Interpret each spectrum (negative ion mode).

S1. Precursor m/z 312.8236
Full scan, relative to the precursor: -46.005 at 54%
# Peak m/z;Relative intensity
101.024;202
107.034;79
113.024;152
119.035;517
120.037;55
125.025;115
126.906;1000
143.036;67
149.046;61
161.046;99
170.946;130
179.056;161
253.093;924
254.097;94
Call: No annotation. RT = 37 s

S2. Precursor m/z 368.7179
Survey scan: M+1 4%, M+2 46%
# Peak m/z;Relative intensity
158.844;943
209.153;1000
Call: Reads as inorganic or metal-containing ion. A better scan would help confirm this. RT = 365 s

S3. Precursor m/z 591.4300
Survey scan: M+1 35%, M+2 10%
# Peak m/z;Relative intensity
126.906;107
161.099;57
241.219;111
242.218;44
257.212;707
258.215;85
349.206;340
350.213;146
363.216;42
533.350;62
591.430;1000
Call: Candidate ion formulas, none certain: C34H60N2O4P- 0.10. RT = 571 s

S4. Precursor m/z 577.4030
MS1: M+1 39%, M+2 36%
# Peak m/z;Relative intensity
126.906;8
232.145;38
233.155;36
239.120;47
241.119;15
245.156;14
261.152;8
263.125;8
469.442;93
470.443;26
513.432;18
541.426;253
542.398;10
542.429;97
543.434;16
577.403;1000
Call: Ion formula probably C35H58ClO4-. RT = 630 s.
Assigned peaks: 233.155 = C15H21O2-; 239.120 = C14H20ClO-; 245.156 = C16H21O2-; 469.442 = C33H57O-; 513.432 = C34H57O3-; 541.426 = C35H57O4-; 577.403 = C35H58ClO4- (precursor)

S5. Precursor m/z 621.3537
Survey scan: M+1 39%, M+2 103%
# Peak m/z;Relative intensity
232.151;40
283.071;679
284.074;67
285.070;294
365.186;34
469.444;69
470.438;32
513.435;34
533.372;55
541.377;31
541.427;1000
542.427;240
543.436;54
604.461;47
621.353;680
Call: Candidate ion formulas, none certain: C35H58BrO4- 0.21. RT = 665 s

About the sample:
Organism: Asparagopsis taxiformis
Instrument: Bruker timsTOF
Sample: material: gametophyte thalli; extract: crude extract; sampling year: 2022; time: Fall; fractiontype: Crude; sample source: sample
Study: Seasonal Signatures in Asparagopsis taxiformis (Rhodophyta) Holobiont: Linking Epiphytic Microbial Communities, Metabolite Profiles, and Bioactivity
